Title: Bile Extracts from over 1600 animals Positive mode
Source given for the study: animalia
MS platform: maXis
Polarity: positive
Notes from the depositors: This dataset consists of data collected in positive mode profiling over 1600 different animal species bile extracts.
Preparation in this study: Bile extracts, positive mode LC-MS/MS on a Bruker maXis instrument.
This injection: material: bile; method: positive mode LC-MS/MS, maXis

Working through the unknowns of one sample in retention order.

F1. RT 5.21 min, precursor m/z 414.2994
201.1623 (100, C15H21+), 215.1792 (89, C16H23+), 133.0988 (75), 213.1629 (67, C16H21+), 107.0844 (60, C8H11+), 177.1257 (58, C12H17O+), 163.1467 (57, C12H19+), 159.1176 (56), 175.1463 (56, C13H19+), 147.1163 (50, C11H15+), 199.1444 (47), 321.2575 (46, C24H33+ (C2H7NO3 lost)), 145.0981 (42), 173.1288 (42)
Call: [M+H-2H2O]+ of C26H43NO5; best candidate, uncertain: Glycoursodeoxycholic acid, CC(CCC(=O)NCC(=O)O)C1CCC2C3C(O)CC4CC(O)CCC4(C)C3CCC12C. Class: Steroids and steroid derivatives.
Ranked candidates for C26H43NO5 [M+H-2H2O]+: Glycoursodeoxycholic acid, CC(CCC(=O)NCC(=O)O)C1CCC2C3C(O)CC4CC(O)CCC4(C)C3CCC12C (66%) | Glycohyodeoxycholic acid, CC(CCC(=O)NCC(=O)O)C1CCC2C3CC(O)C4CC(O)CCC4(C)C3CCC12C (5%) | glycodeoxycholic acid, CC(CCC(=O)NCC(=O)O)C1CCC2C3CCC4CC(O)CCC4(C)C3CC(O)C12C (5%) | something else (24%)

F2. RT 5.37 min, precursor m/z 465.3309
337.2506 (100, C24H33O+), 355.2611 (64, C24H35O2+), 430.2919 (57, C26H40NO4+ (H2O + NH3 lost)), 319.2404 (41, C24H31+), 338.2549 (26), 412.2814 (21, C26H38NO3+ (2 H2O + NH3 lost)), 211.1474 (20, C16H19+), 431.2984 (19), 356.2636 (16), 159.1146 (15, C12H15+), 229.1556 (13), 255.1729 (12, C18H23O+), 320.2449 (12), 237.1622 (12, C18H21+)
Call: [M+NH4]+ of C26H41NO5; a weak lead is 7-oxo-glycolithocholate, CC(CCC(=O)NCC(=O)O)C1CCC2C3C(=O)CC4CC(O)CCC4(C)C3CCC12C or something close to it.
Ranked candidates for C26H41NO5 [M+NH4]+: 7-oxo-glycolithocholate, CC(CCC(=O)NCC(=O)O)C1CCC2C3C(=O)CC4CC(O)CCC4(C)C3CCC12C (34%) | something else (66%)

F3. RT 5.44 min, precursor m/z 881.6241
430.2937 (100, C26H40NO4+), 434.3242 (59, C26H44NO4+), 431.2975 (34), 448.3030 (34, C26H42NO5+), 412.2823 (29, C26H38NO3+), 355.2612 (27, C24H35O2+), 337.2516 (24, C24H33O+), 435.3290 (17), 414.3006 (14), 341.2818 (14, C24H37O+), 413.2875 (10), 449.3044 (10), 356.2655 (8), 432.3022 (7)
Call: [M+H]+ of C52H84N2O9; best candidate, uncertain: CC(CCC(=O)NCC(=O)OC1CCC2(C)C(C1)CC(O)C1C2CCC2(C)C(C(C)CCC(=O)NCC(=O)O)CCC12)C1CCC2C3C(O)CC4CC(O)CCC4(C)C3CCC12C. Class: Steroids and steroid derivatives. A better scan would help confirm this.
Ranked candidates for C52H84N2O9 [M+H]+: CC(CCC(=O)NCC(=O)OC1CCC2(C)C(C1)CC(O)C1C2CCC2(C)C(C(C)CCC(=O)NCC(=O)O)CCC12)C1CCC2C3C(O)CC4CC(O)CCC4(C)C3CCC12C (56%) | CC(CCC(=O)NCC(=O)O)C1CCC2C3C(O)CC4CC(OC(=O)CNC(=O)CCC(C)C5CCC6C7CCC8CC(O)CCC8(C)C7CC(O)C56C)CCC4(C)C3CCC12C (7%) | something else (37%)

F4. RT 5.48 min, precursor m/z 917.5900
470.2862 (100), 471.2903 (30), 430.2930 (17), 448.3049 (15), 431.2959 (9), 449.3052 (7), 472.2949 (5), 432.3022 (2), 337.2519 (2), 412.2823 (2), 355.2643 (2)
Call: Ion formula probably C52H82N2NaO10+.

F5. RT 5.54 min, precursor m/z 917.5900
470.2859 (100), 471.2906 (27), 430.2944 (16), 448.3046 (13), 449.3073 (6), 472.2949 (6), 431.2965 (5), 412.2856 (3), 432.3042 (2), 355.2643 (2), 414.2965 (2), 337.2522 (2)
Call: Ion formula probably C52H82N2NaO10+.

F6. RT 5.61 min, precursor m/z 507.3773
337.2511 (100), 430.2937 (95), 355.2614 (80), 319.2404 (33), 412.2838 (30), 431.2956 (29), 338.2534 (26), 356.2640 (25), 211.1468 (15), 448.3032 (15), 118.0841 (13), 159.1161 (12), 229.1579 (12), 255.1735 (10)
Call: Precursor loses C3H9N to 448.3032. Low-mass fragments fit 159.1161 C12H15+, 118.0841 C5H12NO2+. No confident formula. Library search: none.

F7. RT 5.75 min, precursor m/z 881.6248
416.3135 (100, C26H42NO3+), 430.2929 (85, C26H40NO4+), 448.3044 (40, C26H42NO5+), 417.3172 (28), 431.2967 (25), 355.2621 (18, C24H35O2+), 341.2816 (16, C24H37O+), 337.2498 (15), 412.2830 (14, C26H38NO3+), 414.2975 (12, C26H40NO3+), 449.3073 (11), 323.2716 (8, C24H35+), 434.3216 (7), 432.3035 (5)
Call: [M+H]+ of C52H84N2O9; best candidate, uncertain: CC(CCC(=O)NCC(=O)OC1CCC2(C)C(C1)CC(O)C1C2CCC2(C)C(C(C)CCC(=O)NCC(=O)O)CCC12)C1CCC2C3C(O)CC4CC(O)CCC4(C)C3CCC12C. A better scan would help confirm this.
Ranked candidates for C52H84N2O9 [M+H]+: CC(CCC(=O)NCC(=O)OC1CCC2(C)C(C1)CC(O)C1C2CCC2(C)C(C(C)CCC(=O)NCC(=O)O)CCC12)C1CCC2C3C(O)CC4CC(O)CCC4(C)C3CCC12C (56%) | CC(CCC(=O)NCC(=O)O)C1CCC2C3C(O)CC4CC(OC(=O)CNC(=O)CCC(C)C5CCC6C7CCC8CC(O)CCC8(C)C7CC(O)C56C)CCC4(C)C3CCC12C (7%) | something else (37%)

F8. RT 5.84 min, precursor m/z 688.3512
120.0425 (100, C7H6NO+), 513.3565 (99), 138.0544 (68, C7H8NO2+), 495.3427 (32), 514.3549 (29), 515.3668 (24), 279.1649 (22), 451.3547 (19), 261.1487 (18, C16H21O3+), 149.0229 (13, C8H5O3+), 496.3520 (11, C28H51NO4P+), 201.1638 (10, C15H21+), 203.1766 (10, C15H23+), 262.1532 (9, C12H25NO3P+)
Call: Ion formula probably C33H55NO12P+. A better scan would help confirm this.
Ranked candidates for C33H54NO12P [M+H]+: CCC=CCC=CCC=CCC=CCC=CCC=CCCC(=O)OC(CO)COP(=O)(O)OCCNCC1(O)OCC(O)C(O)C1O (24%) | CCC=CCC=CCC=CCC=CCC=CCC=CCCC(=O)OCC(O)COP(=O)(O)OCCNCC1(O)OCC(O)C(O)C1O (21%) | something else (55%)

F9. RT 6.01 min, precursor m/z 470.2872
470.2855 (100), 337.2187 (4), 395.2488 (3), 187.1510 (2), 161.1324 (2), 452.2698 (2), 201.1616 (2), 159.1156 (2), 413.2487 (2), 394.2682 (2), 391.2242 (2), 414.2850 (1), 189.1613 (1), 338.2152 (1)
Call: Low-mass fragments fit 161.1324 C12H17+. No confident formula. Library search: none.

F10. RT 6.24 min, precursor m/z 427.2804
427.2793 (100, C25H40NaO4+ precursor), 337.2509 (26), 165.0900 (15, C10H13O2+), 319.2408 (13), 355.2608 (12), 211.1508 (10), 187.1504 (10), 107.0817 (10), 159.1153 (8, C12H15+), 369.2825 (7), 161.1326 (7, C12H17+), 147.1155 (7, C11H15+), 241.1619 (6), 121.1001 (6, C9H13+)
Call: Ion formula probably C25H40NaO4+. Class: Steroids and steroid derivatives.
Ranked candidates for C25H40O4 [M+Na]+: COC(=O)CCC(C)C1CCC2C3CC(=O)C4CC(O)CCC4(C)C3CCC12C (37%) | something else (63%)

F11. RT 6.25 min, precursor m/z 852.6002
430.2931 (100), 448.3039 (31, C26H42NO5+), 431.2973 (27), 355.2611 (25), 337.2519 (24, C24H33O+), 412.2826 (18), 414.2996 (14), 449.3072 (10), 338.2547 (8), 356.2644 (7), 432.3005 (6), 413.2842 (5), 319.2412 (5, C24H31+), 427.2842 (4)
Call: Ion formula probably C48H87NO9P+. Another ion of the same compound would help confirm this.

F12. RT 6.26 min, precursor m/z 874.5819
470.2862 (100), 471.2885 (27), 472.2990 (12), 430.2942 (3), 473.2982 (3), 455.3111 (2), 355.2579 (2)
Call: Ion formula probably C48H86NNaO9P+. Another ion of the same compound would help confirm this.

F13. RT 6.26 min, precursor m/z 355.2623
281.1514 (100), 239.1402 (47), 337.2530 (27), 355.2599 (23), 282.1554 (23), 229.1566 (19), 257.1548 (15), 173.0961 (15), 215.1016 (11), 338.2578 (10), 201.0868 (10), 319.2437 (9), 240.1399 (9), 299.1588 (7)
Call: Ion formula probably C24H35O2+.

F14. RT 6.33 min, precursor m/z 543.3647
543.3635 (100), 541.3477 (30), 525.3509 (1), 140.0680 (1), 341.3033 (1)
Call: Ion formula probably C31H52NaO6+.

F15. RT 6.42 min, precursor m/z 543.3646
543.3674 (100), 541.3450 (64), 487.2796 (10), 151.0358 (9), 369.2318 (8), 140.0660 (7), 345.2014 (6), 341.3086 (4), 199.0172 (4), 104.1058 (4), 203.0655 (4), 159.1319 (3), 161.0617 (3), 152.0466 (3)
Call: Ion formula probably C31H52NaO6+.

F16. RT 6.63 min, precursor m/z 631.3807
455.3471 (100, C28H48NaO3+), 456.3503 (31), 631.3798 (15, C34H56NaO9+ precursor), 199.0192 (15, C6H8NaO6+), 457.3582 (5), 151.0751 (2)
Call: C34H56NaO9+; most likely C34H56O9 as [M+Na]+. No structure assigned.

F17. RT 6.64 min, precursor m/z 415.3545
151.0738 (100, C9H11O2+), 337.2139 (43), 191.1057 (29, C12H15O2+), 152.0771 (8), 177.0896 (7, C11H13O2+), 205.1214 (6, C13H17O2+), 192.1075 (4), 165.0897 (4, C10H13O2+), 123.0791 (4), 149.0940 (3), 135.0785 (2), 137.0600 (2)
Call: Ion formula probably C28H47O2+. Class: Prenol lipids.
Ranked candidates for C28H46O2 [M+H]+: CC(C)=CCCC(C)CCCC(C)CCCC1(C)CCc2cc(O)c(C)c(C)c2O1 (28%) | CC(C)=CCCC(C)CCCC(C)CCCC1(C)CCc2c(C)c(O)cc(C)c2O1 (13%) | something else (59%)

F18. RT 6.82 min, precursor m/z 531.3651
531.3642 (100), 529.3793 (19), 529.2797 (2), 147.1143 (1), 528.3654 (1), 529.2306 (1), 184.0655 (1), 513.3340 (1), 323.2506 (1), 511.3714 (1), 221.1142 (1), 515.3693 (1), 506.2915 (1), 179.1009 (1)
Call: Ion formula probably C32H51O6+. Another ion of the same compound would help confirm this.

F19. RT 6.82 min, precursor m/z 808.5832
184.0720 (100, C5H15NO4P+), 146.9794 (93), 625.5159 (54), 808.5789 (36, C46H83NO8P+ precursor), 749.5120 (33, C43H74O8P+ (C3H9N lost)), 603.5311 (29, C39H71O4+), 435.2488 (25), 750.5090 (21, C42H73NO8P+ (C4H10 lost)), 626.5165 (21), 436.2496 (16), 604.5372 (12), 395.2238 (10), 751.5188 (8), 499.1164 (6)
Call: Tentatively the lipid PC 38:5 (C46H82NO8P, [M+H]+). A better scan would help confirm this.

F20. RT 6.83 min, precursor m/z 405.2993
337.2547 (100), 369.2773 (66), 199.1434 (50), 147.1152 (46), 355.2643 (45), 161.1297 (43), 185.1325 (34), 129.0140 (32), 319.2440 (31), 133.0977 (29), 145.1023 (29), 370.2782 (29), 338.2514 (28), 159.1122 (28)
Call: Composition C25H41O4+; not identified further.

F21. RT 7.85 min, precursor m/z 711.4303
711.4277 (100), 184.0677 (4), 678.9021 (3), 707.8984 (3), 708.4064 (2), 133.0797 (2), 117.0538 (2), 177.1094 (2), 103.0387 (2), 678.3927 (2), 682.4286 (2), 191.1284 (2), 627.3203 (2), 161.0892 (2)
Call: Low-mass fragments fit 117.0538 C5H9O3+, 103.0387 C4H7O3+. No confident formula. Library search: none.

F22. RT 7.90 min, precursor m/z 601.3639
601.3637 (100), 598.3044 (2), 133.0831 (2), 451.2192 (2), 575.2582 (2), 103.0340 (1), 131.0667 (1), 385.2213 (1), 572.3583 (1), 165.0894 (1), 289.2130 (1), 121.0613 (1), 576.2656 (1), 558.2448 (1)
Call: Ion formula probably C33H54NaO8+. A better scan would help confirm this.

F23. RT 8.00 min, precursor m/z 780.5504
184.0722 (100), 146.9802 (65, C2H5NaO4P+), 597.4815 (25), 721.4742 (17, C39H71NaO8P+ (C3H9N lost)), 780.5472 (16, C42H80NNaO8P+ precursor), 599.4961 (15), 575.5025 (13), 723.4924 (13, C39H73NaO8P+ (C3H7N lost)), 598.4857 (10), 577.5201 (9, C37H69O4+), 722.4793 (8), 576.5063 (5), 600.5016 (4), 724.4980 (4)
Call: Ion formula probably C42H80NNaO8P+. Class: Glycerophospholipids.

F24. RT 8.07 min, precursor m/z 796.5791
184.0729 (100, C5H15NO4P+), 796.5768 (29, C45H83NO8P+ precursor), 146.9803 (16), 737.4908 (13), 786.5981 (10), 749.5090 (9), 738.5079 (8, C41H73NO8P+ (C4H10 lost)), 613.5036 (8), 625.5090 (7, C34H74O7P+), 780.5508 (6, C44H79NO8P+ (CH4 lost)), 185.0762 (6), 782.5659 (5, C44H81NO8P+ (CH2 lost)), 750.5154 (4), 787.6003 (4)
Call: C45H83NO8P+; most likely C45H82NO8P as [M+H]+. No structure assigned. Class: Glycerophospholipids.

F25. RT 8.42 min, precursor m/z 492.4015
270.2422 (100, C16H32NO2+), 271.2469 (18), 492.3961 (17, C28H55NNaO4+ precursor), 270.1649 (6, C12H25NNaO4+), 463.3085 (6), 325.1544 (5), 123.0807 (5, C8H11O+), 490.2612 (5), 339.2244 (4), 474.2634 (4)
Call: Ion formula probably C28H55NNaO4+. A better scan would help confirm this.
Ranked candidates for C28H55NO4 [M+Na]+: 2-[dodecanoyl(2-hydroxyethyl)amino]ethyl dodecanoate, CCCCCCCCCCCC(=O)OCCN(CCO)C(=O)CCCCCCCCCCC (34%) | something else (66%)

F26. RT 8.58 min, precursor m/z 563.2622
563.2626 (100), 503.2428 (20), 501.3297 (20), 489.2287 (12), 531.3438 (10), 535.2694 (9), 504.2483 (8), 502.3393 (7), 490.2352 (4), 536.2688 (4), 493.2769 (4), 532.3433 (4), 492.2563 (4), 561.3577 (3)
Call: Precursor loses CO to 535.2694, C2H4O2 to 503.2428. No confident formula. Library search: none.

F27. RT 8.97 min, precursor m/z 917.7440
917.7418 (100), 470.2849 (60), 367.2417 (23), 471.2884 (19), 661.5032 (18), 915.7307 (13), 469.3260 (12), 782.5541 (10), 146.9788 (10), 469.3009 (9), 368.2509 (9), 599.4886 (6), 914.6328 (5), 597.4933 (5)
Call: Ion formula probably C58H100NaO6+. The selected precursor is its M+2 isotope peak.

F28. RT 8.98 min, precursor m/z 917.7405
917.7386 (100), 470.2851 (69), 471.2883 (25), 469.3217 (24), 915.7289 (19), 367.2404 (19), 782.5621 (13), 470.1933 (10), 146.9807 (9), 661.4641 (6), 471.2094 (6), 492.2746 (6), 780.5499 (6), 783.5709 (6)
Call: Ion formula probably C58H100NaO6+. The selected precursor is its M+2 isotope peak.

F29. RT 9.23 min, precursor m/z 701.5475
333.2024 (100), 701.5436 (77, C45H74NaO4+ precursor), 334.2016 (20), 337.2320 (17, C18H34NaO4+), 699.5267 (12), 226.9504 (11), 184.0750 (11), 494.2870 (11), 699.4809 (8), 335.2011 (8, C23H27O2+), 315.1918 (5), 337.1723 (5), 492.2822 (4), 493.2405 (4)
Call: C45H74NaO4+; most likely C45H74O4 as [M+Na]+. No structure assigned. A better scan would help confirm this.
